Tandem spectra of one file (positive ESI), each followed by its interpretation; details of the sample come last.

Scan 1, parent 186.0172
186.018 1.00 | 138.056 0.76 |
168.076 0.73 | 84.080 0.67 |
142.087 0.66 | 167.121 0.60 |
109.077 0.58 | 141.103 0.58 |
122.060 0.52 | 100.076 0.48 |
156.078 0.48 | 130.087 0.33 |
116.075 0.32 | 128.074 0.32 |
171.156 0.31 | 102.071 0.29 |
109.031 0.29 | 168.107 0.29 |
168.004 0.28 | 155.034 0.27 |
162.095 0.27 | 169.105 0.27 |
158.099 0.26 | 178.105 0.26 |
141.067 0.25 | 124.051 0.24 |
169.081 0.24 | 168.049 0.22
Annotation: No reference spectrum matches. No formula scored well. Observed at 17 s.

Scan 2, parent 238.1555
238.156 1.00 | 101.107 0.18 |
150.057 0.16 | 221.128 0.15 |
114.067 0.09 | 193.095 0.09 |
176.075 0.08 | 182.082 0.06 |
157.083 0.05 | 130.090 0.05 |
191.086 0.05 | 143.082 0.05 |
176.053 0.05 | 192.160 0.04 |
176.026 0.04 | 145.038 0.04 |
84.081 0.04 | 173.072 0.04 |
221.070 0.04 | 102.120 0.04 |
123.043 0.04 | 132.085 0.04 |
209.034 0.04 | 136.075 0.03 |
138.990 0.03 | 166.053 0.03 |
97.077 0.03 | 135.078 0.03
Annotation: Best ion formula, uncertain: C12H20N3O2+. Observed at 34 s.

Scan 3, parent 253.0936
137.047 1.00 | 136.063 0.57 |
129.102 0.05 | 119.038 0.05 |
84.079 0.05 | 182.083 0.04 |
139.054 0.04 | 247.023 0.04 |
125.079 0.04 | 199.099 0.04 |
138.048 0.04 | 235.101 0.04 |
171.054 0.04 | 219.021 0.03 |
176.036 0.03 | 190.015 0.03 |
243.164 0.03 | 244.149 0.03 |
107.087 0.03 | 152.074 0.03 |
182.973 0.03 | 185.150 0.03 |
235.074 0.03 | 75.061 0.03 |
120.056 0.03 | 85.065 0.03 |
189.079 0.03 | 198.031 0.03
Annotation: [M+H]+ of C10H12N4O4; best candidate, uncertain: Deoxyinosine, O=c1[nH]cnc2c1ncn2C1CC(O)C(CO)O1. Observed at 37 s.
Peak assignments: 136.063 = C7H8N2O+• | 137.047 = C5H5N4O+ loss of C5H8O3 | 182.083 = C9H12NO3+ loss of CHN3O
Ranked candidates for C10H12N4O4 [M+H]+: Deoxyinosine, O=c1[nH]cnc2c1ncn2C1CC(O)C(CO)O1 57% | not listed 43%

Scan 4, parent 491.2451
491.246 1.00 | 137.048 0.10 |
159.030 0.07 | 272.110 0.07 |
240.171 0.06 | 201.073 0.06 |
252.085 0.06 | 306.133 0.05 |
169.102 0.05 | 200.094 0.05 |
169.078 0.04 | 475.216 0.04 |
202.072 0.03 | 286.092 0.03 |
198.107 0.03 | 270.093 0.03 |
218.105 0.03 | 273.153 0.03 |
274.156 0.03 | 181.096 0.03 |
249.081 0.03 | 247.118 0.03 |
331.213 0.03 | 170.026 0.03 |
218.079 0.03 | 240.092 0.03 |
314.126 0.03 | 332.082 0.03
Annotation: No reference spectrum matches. No formula scored well. Small ions: 169.102 C13H13+. Observed at 64 s.

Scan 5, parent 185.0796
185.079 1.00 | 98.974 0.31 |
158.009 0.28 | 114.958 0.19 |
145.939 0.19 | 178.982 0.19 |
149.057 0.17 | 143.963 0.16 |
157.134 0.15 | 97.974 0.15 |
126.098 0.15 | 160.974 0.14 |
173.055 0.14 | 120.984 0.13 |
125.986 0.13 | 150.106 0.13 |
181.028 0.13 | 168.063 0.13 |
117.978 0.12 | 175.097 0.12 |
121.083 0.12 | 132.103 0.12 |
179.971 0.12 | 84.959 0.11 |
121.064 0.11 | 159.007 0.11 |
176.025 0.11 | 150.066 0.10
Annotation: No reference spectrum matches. No formula scored well. Precursor loses CH2O2 + H2O to 121.064. Observed at 85 s.

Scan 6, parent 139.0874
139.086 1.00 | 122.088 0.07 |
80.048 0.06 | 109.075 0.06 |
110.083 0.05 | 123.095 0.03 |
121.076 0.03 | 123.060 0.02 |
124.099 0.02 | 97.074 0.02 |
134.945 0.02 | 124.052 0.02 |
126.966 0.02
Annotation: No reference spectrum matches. No formula scored well. Precursor loses H2O to 121.076. Small ions: 121.076 C7H9N2+. Observed at 114 s.

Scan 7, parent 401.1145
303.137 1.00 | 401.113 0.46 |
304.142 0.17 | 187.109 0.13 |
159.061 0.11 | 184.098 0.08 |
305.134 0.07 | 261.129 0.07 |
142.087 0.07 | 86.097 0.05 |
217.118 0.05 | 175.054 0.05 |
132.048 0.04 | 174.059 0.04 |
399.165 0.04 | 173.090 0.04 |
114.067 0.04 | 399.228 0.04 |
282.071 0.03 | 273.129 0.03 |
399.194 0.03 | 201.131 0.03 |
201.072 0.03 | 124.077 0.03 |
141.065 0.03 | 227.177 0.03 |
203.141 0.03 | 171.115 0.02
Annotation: The ion is C13H26N2O8PS+. Observed at 123 s.

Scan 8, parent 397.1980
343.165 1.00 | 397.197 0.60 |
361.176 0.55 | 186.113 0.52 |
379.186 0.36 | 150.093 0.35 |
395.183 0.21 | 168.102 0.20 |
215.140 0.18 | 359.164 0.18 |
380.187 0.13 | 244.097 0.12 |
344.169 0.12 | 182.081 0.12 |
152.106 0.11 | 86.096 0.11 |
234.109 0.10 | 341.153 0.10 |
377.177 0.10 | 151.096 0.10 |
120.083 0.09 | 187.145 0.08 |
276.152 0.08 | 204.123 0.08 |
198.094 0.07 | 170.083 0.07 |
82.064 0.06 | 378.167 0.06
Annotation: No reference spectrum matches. Candidate ion formulas, none certain: C19H29N2O7+, score 0.72. If right, neutral C19H28N2O7, [M+H]+. Assuming C19H29N2O7+: peaks explained: 379.186 C19H27N2O6+, 361.176 C19H25N2O5+, 215.140 C10H19N2O3+, 204.123 C9H18NO4+, 187.145 C9H19N2O2+, 186.113 C9H16NO3+, 168.102 C9H14NO2+, 150.093 C9H12NO+. Observed at 131 s.

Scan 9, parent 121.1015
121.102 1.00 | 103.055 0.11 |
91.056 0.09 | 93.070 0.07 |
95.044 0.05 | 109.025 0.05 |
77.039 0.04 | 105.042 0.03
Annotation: The ion is C9H13+. Observed at 156 s.

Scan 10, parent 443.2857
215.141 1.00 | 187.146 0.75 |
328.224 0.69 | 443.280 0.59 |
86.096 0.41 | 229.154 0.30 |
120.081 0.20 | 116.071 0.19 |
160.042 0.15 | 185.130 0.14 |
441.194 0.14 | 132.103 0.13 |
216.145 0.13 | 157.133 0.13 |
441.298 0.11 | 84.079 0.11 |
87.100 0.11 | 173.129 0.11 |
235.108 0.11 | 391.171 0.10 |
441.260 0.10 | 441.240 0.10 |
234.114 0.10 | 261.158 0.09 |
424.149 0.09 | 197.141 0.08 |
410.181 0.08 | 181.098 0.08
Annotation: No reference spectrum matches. No formula scored well. Small ions: 132.103 C6H14NO2+, 120.081 C8H10N+, 116.071 C5H10NO2+. Observed at 168 s.

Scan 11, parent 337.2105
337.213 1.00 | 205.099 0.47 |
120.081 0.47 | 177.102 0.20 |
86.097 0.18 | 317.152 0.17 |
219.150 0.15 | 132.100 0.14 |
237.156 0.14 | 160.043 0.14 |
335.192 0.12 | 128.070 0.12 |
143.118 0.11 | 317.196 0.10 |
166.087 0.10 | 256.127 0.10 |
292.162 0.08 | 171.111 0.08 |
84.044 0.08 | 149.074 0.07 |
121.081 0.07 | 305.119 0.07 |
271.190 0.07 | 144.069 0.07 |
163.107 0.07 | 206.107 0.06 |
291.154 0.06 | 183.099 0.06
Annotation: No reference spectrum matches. No formula scored well. Small ions: 120.081 C8H10N+, 86.097 C5H12N+, 84.044 C4H6NO+. Observed at 177 s.

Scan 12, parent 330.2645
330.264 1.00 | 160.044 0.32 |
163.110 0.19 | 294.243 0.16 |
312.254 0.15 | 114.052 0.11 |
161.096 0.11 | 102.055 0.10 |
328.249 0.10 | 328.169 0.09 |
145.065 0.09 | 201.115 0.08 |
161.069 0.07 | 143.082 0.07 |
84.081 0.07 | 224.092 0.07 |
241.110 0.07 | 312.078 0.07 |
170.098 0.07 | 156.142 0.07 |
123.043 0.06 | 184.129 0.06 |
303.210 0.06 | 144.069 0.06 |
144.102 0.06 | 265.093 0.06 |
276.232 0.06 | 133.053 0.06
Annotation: Best ion formula, uncertain: C18H36NO4+. Observed at 179 s.

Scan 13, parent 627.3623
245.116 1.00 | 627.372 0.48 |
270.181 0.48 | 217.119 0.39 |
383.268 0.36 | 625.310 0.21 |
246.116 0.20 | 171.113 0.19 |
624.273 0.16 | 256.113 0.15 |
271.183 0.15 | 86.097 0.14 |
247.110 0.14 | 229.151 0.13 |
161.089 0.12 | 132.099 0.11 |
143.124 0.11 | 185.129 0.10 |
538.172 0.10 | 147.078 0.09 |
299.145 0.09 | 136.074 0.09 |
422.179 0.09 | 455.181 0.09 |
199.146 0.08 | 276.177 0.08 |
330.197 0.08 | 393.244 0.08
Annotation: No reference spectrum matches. No formula scored well. Small ions: 86.097 C5H12N+. Observed at 184 s.

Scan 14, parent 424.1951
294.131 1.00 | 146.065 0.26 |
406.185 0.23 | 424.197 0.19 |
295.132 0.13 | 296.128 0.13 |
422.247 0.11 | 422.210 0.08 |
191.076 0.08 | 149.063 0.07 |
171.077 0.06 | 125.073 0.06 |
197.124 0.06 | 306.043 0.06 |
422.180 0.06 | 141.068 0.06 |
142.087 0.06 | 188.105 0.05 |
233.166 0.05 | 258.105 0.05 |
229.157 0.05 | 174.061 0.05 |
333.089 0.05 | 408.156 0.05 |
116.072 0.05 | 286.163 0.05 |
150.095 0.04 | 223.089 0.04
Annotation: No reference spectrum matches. No formula scored well. Precursor loses H2O to 406.185. Small ions: 171.077 C7H11N2O3+, 142.087 C7H12NO2+. Observed at 185 s.

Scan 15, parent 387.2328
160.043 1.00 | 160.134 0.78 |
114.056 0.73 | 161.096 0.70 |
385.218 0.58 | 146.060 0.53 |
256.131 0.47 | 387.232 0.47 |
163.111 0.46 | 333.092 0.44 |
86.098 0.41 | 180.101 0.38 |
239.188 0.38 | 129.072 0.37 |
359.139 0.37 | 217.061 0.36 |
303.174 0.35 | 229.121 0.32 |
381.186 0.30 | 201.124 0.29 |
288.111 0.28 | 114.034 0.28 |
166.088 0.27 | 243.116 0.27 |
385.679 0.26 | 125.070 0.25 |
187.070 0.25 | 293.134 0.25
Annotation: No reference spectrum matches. No formula scored well. Small ions: 166.088 C9H12NO2+, 114.056 C5H8NO2+, 86.098 C5H12N+. Observed at 197 s.

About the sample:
Source: Mus musculus
Acquired on: maXis
Preparation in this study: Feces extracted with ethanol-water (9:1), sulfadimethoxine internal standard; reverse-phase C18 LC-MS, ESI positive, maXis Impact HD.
Health: FVB none
Method: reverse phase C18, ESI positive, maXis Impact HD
Time: 5 months
Antibiotics: none
Treatment: normal chow diet
Strain: FVB
Extract: ethanol-water (9:1)
Material: feces
Data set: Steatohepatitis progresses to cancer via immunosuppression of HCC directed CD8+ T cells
